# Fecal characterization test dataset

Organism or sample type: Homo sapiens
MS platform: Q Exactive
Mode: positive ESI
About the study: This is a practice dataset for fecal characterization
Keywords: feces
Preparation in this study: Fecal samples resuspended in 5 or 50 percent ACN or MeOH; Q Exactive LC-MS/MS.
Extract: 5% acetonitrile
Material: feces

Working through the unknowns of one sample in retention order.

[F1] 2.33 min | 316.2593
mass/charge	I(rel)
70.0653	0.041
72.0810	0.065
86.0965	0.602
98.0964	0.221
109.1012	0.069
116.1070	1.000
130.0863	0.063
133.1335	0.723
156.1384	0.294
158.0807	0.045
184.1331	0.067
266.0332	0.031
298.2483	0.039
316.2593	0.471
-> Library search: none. Candidate ion formulas, none certain: C16H34N3O3+ (score 0.88, explains 90%). Top candidate: [M+H]+ of C16H33N3O3. Assuming C16H34N3O3+: peaks explained: 184.1331 C10H18NO2+, 158.0807 C7H12NO3+, 156.1384 C9H18NO+, 133.1335 C6H17N2O+, 130.0863 C6H12NO2+, 116.1070 C6H14NO+, 109.1012 C8H13+, 98.0964 C6H12N+, 86.0965 C5H12N+, 72.0810 C4H10N+, 70.0653 C4H8N+.

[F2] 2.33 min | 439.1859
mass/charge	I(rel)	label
70.0654	0.130	C4H8N+
72.0811	0.838	C4H10N+
110.0713	0.157
166.0609	0.132
201.0547	1.000	C12H9O3+
256.0602	0.494	C14H10NO4+ loss of C10H17NO2
265.0865	0.103	C17H13O3+ loss of C7H14N2O3
291.0652	0.194	C18H11O4+ loss of C6H16N2O2
297.1113	0.082	C18H17O4+ loss of C6H10N2O2
298.1068	0.214	C17H16NO4+ loss of C7H11NO2
323.0911	0.996	C19H15O5+ loss of C5H12N2O
324.0934	0.101
422.1598	0.627	C24H24NO6+ loss of NH3
439.1848	0.754	precursor
-> Likely formula C24H26N2O6 ([M+H]+, ion C24H27N2O6+). Estimated probability 0.85.

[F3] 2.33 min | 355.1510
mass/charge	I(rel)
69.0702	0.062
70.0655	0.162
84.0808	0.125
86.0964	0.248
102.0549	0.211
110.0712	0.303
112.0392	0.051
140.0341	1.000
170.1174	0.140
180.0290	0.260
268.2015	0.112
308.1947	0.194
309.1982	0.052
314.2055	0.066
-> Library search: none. No confident formula. Small ions: 170.1174 C9H16NO2+, 140.0341 C6H6NO3+, 112.0392 C5H6NO2+, 110.0712 C5H8N3+, 102.0549 C4H8NO2+, 86.0964 C5H12N+, 84.0808 C5H10N+, 70.0655 C4H8N+, 69.0702 C5H9+. Possible markers: 110.0712 (histidine immonium), 86.0964 (leucine or isoleucine immonium), 70.0655 (proline immonium).

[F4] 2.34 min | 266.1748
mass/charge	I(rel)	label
70.0653	0.033	C4H8N+ loss of C11H16O3
81.0701	0.022	C6H9+ loss of C9H15NO3
84.0809	0.033	C5H10N+ loss of C10H14O3
116.0707	0.034	C5H10NO2+ loss of C10H14O
117.0738	0.031
118.0747	0.023
120.0810	0.050	C8H10N+ loss of C7H14O3
121.0840	0.034
176.1433	0.033	C12H18N+ loss of C3H6O3
204.1381	0.166	C13H18NO+ loss of C2H6O2
204.1738	0.014	C14H22N+ loss of CH2O3
222.1487	0.012	C13H20NO2+ loss of C2H4O
248.0228	0.024
266.1748	1.000	precursor
-> Tentative composition C15H24NO3+. Estimated probability 0.70.

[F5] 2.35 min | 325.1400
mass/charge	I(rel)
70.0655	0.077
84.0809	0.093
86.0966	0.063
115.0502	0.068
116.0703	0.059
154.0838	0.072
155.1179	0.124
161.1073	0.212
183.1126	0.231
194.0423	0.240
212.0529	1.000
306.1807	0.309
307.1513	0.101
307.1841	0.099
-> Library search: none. No confident formula. Small ions: 161.1073 C10H13N2+, 155.1179 C8H15N2O+, 116.0703 C5H10NO2+, 115.0502 C4H7N2O2+, 86.0966 C5H12N+, 84.0809 C5H10N+, 70.0655 C4H8N+.

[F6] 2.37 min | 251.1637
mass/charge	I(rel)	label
81.0700	0.259	C6H9+ loss of C9H14O3
93.0698	0.227	C7H9+ loss of C8H14O3
95.0855	0.273	C7H11+ loss of C8H12O3
107.0855	0.283	C8H11+ loss of C7H12O3
109.0647	0.286	C7H9O+ loss of C8H14O2
133.1012	0.257	C10H13+ loss of C5H10O3
146.0600	0.400
173.1327	0.223	C13H17+ loss of C2H6O3
191.1430	0.207	C13H19O+ loss of C2H4O2
205.1587	0.205	C14H21O+ loss of CH2O2
207.1380	0.303	C13H19O2+ loss of C2H4O
220.0445	0.294
233.1536	0.335	C15H21O2+ loss of H2O
251.1638	1.000	precursor
-> The ion is C15H23O3+. Estimated probability 1.00.

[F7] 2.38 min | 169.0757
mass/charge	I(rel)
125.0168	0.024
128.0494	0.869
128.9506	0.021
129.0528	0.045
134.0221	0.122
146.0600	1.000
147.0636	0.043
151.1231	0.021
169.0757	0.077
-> Likely calcium adduct ion: CaC5H13N4+. Estimated probability 0.74.

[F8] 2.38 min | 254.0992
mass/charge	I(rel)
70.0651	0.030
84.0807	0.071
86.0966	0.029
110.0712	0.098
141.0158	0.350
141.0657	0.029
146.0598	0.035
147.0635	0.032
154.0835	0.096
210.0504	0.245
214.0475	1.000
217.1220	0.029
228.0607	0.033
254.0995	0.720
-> Tentative composition C10H17NNaO5+. Another ion of the same compound would help confirm this.

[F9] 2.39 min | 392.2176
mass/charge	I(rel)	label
70.0654	1.000	C4H8N+
71.0687	0.021
86.0965	0.137	C5H12N+
98.0601	0.027
120.0808	0.090	C8H10N+
166.0863	0.105	C9H12NO2+
181.0971	0.089	C9H13N2O2+
182.0812	0.029
183.1492	0.075	C10H19N2O+
209.0920	0.065	C10H13N2O3+ loss of C10H17NO2
211.1443	0.065	C11H19N2O2+ loss of C9H11NO3
279.1336	0.559	C14H19N2O4+ loss of C6H11NO
280.1367	0.044
392.2204	0.056	precursor
-> Tentatively Ile-Pro-Tyr, CCC(C)C(N)C(=O)N1CCCC1C(=O)NC(Cc1ccc(O)cc1)C(=O)O or a related isomer (C20H29N3O5, [M+H]+). Estimated probability 0.53.
Possible structures for C20H29N3O5 [M+H]+ (probability): Ile-Pro-Tyr, CCC(C)C(N)C(=O)N1CCCC1C(=O)NC(Cc1ccc(O)cc1)C(=O)O: 29% | Leu-Pro-Tyr, CC(C)CC(N)C(=O)N1CCCC1C(=O)NC(Cc1ccc(O)cc1)C(=O)O: 15% | not listed: 56%

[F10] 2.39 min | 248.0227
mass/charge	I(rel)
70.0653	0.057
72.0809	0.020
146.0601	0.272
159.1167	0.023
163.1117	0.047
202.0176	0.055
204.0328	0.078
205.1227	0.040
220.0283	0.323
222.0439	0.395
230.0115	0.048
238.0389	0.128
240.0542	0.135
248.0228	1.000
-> Likely calcium adduct ion: CaC10H10NO4+. Estimated probability 0.82.

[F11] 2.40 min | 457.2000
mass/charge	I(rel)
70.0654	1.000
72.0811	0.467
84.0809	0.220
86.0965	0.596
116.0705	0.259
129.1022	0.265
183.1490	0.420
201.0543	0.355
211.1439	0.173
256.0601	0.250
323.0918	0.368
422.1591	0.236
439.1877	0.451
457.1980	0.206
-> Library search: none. Candidate ion formulas, none certain: C21H33N2O7S+ (score 0.73, explains 89%). Top candidate: [M+H]+ of C21H32N2O7S. Assuming C21H33N2O7S+: main product ions: 439.1877 C21H31N2O6S+, 323.0918 C11H19N2O7S+, 211.1439 C11H19N2O2+, 183.1490 C10H19N2O+, 129.1022 C6H13N2O+, 116.0705 C5H10NO2+, 86.0965 C5H12N+, 84.0809 C5H10N+, 72.0811 C4H10N+, 70.0654 C4H8N+.

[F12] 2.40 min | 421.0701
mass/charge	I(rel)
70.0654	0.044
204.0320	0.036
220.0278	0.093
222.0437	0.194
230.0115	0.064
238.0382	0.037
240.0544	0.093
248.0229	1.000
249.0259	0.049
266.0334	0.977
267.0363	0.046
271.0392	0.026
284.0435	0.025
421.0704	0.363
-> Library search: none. Candidate ion formulas, none certain: C18H17N2O8S+ (score 0.40, explains 100%).

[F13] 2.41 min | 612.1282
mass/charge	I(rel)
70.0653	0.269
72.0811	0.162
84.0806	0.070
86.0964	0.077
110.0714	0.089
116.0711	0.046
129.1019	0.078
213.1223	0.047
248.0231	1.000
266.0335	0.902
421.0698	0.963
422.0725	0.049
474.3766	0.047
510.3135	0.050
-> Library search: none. No confident formula. Small ions: 129.1019 C6H13N2O+, 110.0714 C5H8N3+, 86.0964 C5H12N+, 84.0806 C5H10N+, 72.0811 C4H10N+, 70.0653 C4H8N+. Possible markers: 70.0653 (proline immonium).

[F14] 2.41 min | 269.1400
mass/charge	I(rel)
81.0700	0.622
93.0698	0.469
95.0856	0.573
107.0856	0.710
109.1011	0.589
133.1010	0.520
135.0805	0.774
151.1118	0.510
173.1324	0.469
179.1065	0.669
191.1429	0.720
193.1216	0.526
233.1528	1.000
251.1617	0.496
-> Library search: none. No confident formula. Small ions: 173.1324 C13H17+, 151.1118 C10H15O+, 135.0805 C9H11O+, 133.1010 C10H13+, 109.1011 C8H13+, 107.0856 C8H11+, 95.0856 C7H11+, 93.0698 C7H9+, 81.0700 C6H9+.

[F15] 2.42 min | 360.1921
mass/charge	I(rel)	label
70.0654	1.000	C4H8N+
72.0811	0.188	C4H10N+
86.0965	0.203	C5H12N+
98.0600	0.068	C5H8NO+
99.0917	0.264	C5H11N2+
116.0706	0.082	C5H10NO2+
120.0808	0.146	C8H10N+
213.1236	0.195	C10H17N2O3+ loss of C9H9NO
217.1336	0.172	C13H17N2O+ loss of C6H9NO3
245.1282	0.102	C14H17N2O2+ loss of C5H9NO2
263.1388	0.273	C14H19N2O3+ loss of C5H7NO
324.2398	0.181
342.2512	0.155
360.1945	0.152	precursor
-> Tentatively Pro-Pro-Phe, O=C(O)C(Cc1ccccc1)NC(=O)C1CCCN1C(=O)C1CCCN1 or a related isomer (C19H25N3O4, [M+H]+). A better scan would help confirm this. Estimated probability 0.60.
Possible structures for C19H25N3O4 [M+H]+ (probability): Pro-Pro-Phe, O=C(O)C(Cc1ccccc1)NC(=O)C1CCCN1C(=O)C1CCCN1: 60% | not listed: 40%

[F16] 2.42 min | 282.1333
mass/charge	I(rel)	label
72.0810	0.120	C4H10N+
86.0601	0.780	C4H8NO+ loss of C10H12O4
87.0441	0.120	C4H7O2+ loss of C10H13NO3
104.0705	0.335	C4H10NO2+ loss of C10H10O3
108.0443	0.125	C6H6NO+ loss of C8H14O4
124.0870	0.274
137.0597	1.000	C8H9O2+ loss of C6H11NO3
158.0069	0.144
179.0703	0.918	C10H11O3+ loss of C4H9NO2
206.0390	0.383
226.0862	0.125
239.1252	0.250
254.0809	0.170
282.1330	0.239	precursor
-> Tentatively COc1cc(CCC(=O)NCCCC(=O)O)ccc1O or a related isomer (C14H19NO5, [M+H]+). Estimated probability 0.52.
Possible structures for C14H19NO5 [M+H]+ (probability): COc1cc(CCC(=O)NCCCC(=O)O)ccc1O: 40% | not listed: 60%

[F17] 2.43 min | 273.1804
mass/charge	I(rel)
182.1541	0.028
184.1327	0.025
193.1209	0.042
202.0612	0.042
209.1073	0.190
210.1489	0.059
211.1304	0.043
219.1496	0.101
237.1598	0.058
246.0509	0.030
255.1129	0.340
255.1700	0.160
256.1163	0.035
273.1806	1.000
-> The ion is C13H25N2O4+. A better scan would help confirm this.

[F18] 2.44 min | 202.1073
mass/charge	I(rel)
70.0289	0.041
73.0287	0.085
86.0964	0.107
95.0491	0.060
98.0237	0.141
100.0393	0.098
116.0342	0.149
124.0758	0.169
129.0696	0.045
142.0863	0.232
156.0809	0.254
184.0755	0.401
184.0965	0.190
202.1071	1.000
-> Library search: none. No confident formula. Losses from the precursor: H2O to 184.0965, C2H4O2 to 142.0863. Small ions: 142.0863 C7H12NO2+, 124.0758 C7H10NO+, 116.0342 C4H6NO3+, 100.0393 C4H6NO2+, 98.0237 C4H4NO2+, 95.0491 C6H7O+, 86.0964 C5H12N+, 73.0287 C3H5O2+, 70.0289 C3H4NO+.

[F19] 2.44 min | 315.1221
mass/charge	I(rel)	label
72.0810	0.108
123.0440	1.000	C7H7O2+ loss of C11H12O3
137.0596	0.207	C8H9O2+ loss of C10H10O3
149.0596	0.132	C9H9O2+ loss of C9H10O3
153.0547	0.562	C8H9O3+ loss of C10H10O2
161.0600	0.125	C10H9O2+ loss of C8H10O3
181.0494	0.157	C9H9O4+ loss of C9H10O
187.0757	0.122	C12H11O2+ loss of C6H8O3
197.0805	0.095	C10H13O4+ loss of C8H6O
209.0271	0.189
269.1010	0.123
279.1013	0.104	C18H15O3+ loss of 2 H2O
297.1126	0.470	C18H17O4+ loss of H2O
297.1807	0.105
-> Tentative composition C18H19O5+. Estimated probability 0.70.

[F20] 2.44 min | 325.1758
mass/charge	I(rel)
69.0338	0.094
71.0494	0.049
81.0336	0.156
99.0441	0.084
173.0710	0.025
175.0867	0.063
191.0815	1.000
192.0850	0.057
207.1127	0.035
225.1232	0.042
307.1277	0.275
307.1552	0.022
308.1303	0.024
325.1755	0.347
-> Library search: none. Candidate ion formulas, none certain: C16H25N2O5+ (score 0.14, explains 76%). Small ions: 99.0441 C5H7O2+, 81.0336 C5H5O+, 69.0338 C4H5O+.

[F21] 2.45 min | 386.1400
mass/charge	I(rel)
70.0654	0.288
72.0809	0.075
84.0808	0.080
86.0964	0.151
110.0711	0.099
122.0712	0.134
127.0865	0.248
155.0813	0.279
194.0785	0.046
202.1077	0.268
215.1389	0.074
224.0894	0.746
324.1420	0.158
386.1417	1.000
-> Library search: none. No confident formula. Small ions: 155.0813 C7H11N2O2+, 127.0865 C6H11N2O+, 122.0712 C6H8N3+, 110.0711 C5H8N3+, 86.0964 C5H12N+, 84.0808 C5H10N+, 72.0809 C4H10N+, 70.0654 C4H8N+. Possible markers: 86.0964 (leucine or isoleucine immonium), 70.0654 (proline immonium).

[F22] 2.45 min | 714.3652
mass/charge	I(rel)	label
70.0655	0.407	C4H8N+
72.0809	0.051	C4H10N+
86.0965	1.000	C5H12N+
102.0551	0.060	C4H8NO2+
130.0499	0.120	C5H8NO3+
147.0762	0.260	C5H11N2O3+
181.0967	0.047	C9H13N2O2+
199.1070	0.045	C9H15N2O3+
209.0922	0.123	C10H13N2O3+
211.1451	0.052
243.1329	0.239	C11H19N2O4+
246.1441	0.107	C10H20N3O4+
294.1794	0.053
451.2165	0.044	C20H35O11+
-> Likely formula C31H51N7O12 ([M+H]+, ion C31H52N7O12+). Estimated probability 0.81.

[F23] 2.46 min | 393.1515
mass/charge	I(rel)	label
70.0654	0.283	C4H8N+
86.0965	0.052	C5H12N+
204.0882	0.081	C9H10N5O+ loss of C7H11NO5
216.0882	1.000	C10H10N5O+ loss of C6H11NO5
217.0917	0.053
230.1039	0.082	C11H12N5O+ loss of C5H9NO5
240.0879	0.327	C12H10N5O+ loss of C4H11NO5
246.0983	0.061	C11H12N5O2+ loss of C5H9NO4
268.0824	0.056
279.1339	0.120	C14H19N2O4+ loss of C2H2N4O2
300.1087	0.825	C14H14N5O3+ loss of C2H7NO3
301.1119	0.061
361.1265	0.064	C15H17N6O5+ loss of CH4O
393.1519	0.217	precursor
-> [M+H]+ of C16H20N6O6; best candidate, uncertain: COC(=O)NC(C(=O)OC)C(O)Cc1c(C)nc2n(C)c3nc[nH]c3c(=O)n12. Estimated probability 0.66.
Possible structures for C16H20N6O6 [M+H]+ (probability): COC(=O)NC(C(=O)OC)C(O)Cc1c(C)nc2n(C)c3nc[nH]c3c(=O)n12: 66% | COC(=O)NC(CC(O)c1c(C)nc2n(C)c3nc[nH]c3c(=O)n12)C(=O)OC (in silico): 3% | not listed: 31%

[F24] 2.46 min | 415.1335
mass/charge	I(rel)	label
70.0654	0.943	C4H8N+
72.0811	1.000	C4H10N+
84.0808	0.117	C5H10N+
86.0964	0.213	C5H12N+
157.0973	0.564	C7H13N2O2+
169.1336	0.216	C9H17N2O+
185.0917	0.434	C8H13N2O3+
188.0709	0.056	C11H10NO2+
197.1290	0.109
231.1702	0.107
284.1587	0.183
340.1309	0.051
382.1396	0.053
415.1338	0.316	precursor
-> [M+Na]+ of C16H20N6O6; best candidate, uncertain: COC(=O)NC(C(=O)OC)C(O)Cc1c(C)nc2n(C)c3nc[nH]c3c(=O)n12. Another ion of the same compound would help confirm this. Estimated probability 0.61.

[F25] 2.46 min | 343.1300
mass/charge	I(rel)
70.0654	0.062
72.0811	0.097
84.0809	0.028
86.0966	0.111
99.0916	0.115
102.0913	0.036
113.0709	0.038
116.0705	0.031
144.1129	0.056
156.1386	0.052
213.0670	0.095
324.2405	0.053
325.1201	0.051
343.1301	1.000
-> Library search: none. No confident formula. Losses from the precursor: H2O to 325.1201. Small ions: 116.0705 C5H10NO2+, 113.0709 C5H9N2O+, 102.0913 C5H12NO+, 99.0916 C5H11N2+, 86.0966 C5H12N+, 84.0809 C5H10N+, 72.0811 C4H10N+, 70.0654 C4H8N+. Possible markers: 86.0966 (leucine or isoleucine immonium), 84.0809 (lysine or pipecolate immonium), 70.0654 (proline immonium).

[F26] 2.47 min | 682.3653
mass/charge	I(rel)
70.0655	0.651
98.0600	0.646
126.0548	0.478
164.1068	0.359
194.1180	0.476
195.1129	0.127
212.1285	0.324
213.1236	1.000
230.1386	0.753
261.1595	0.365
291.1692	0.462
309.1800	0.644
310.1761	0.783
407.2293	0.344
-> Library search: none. No confident formula. Small ions: 164.1068 C10H14NO+, 126.0548 C6H8NO2+, 98.0600 C5H8NO+, 70.0655 C4H8N+. Possible markers: 70.0655 (proline immonium).

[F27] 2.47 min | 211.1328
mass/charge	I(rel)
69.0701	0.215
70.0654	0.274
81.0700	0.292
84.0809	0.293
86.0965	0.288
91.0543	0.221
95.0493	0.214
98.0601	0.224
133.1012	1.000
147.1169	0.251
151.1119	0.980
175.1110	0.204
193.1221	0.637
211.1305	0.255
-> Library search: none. No confident formula. Losses from the precursor: H2O to 193.1221, 2 H2O to 175.1110, C2H4O2 to 151.1119, CH2O2 + H2O to 147.1169. Small ions: 151.1119 C10H15O+, 147.1169 C11H15+, 133.1012 C10H13+, 95.0493 C6H7O+, 91.0543 C7H7+, 86.0965 C5H12N+, 81.0700 C6H9+, 69.0701 C5H9+. Possible markers: 91.0543 (benzyl or tropylium), 86.0965 (leucine or isoleucine immonium).

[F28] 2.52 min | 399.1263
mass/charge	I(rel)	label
70.0654	0.643	C4H8N+
72.0810	0.239	C4H10N+
84.0808	0.109	C5H10N+
86.0965	1.000	C5H12N+
87.0999	0.104
116.0707	0.054	C5H10NO2+
141.1022	0.286	C7H13N2O+
169.0970	0.311	C8H13N2O2+
169.1333	0.056	C9H17N2O+
188.0705	0.303	C11H10NO2+
197.1286	0.051	C10H17N2O2+
205.0972	0.254	C11H13N2O2+ loss of C6H7N2NaO4
318.1813	0.183
399.1265	0.366	precursor
-> [M+Na]+ of C17H20N4O6, probably Riboflavin, Cc1cc2nc3c(=O)[nH]c(=O)nc-3n(CC(O)C(O)C(O)CO)c2cc1C. Another ion of the same compound would help confirm this. Estimated probability 0.87.

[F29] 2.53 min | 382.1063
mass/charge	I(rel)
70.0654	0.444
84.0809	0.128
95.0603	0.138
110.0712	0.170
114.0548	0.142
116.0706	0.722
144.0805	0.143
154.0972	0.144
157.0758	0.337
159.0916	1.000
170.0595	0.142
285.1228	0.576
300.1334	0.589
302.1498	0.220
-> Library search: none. Candidate ion formulas, none certain: C16H20N3O6S+ (score 0.80, explains 90%). Top candidate: [M+H]+ of C16H19N3O6S. Assuming C16H20N3O6S+: fragments: 302.1498 C16H20N3O3+, 300.1334 C16H18N3O3+, 285.1228 C16H17N2O3+, 159.0916 C10H11N2+, 157.0758 C10H9N2+, 154.0972 C7H12N3O+, 144.0805 C10H10N+, 116.0706 C5H10NO2+, 114.0548 C5H8NO2+, 110.0712 C5H8N3+, 95.0603 C5H7N2+, 84.0809 C5H10N+, 70.0654 C4H8N+. Losses from the precursor: SO3 to 302.1498.
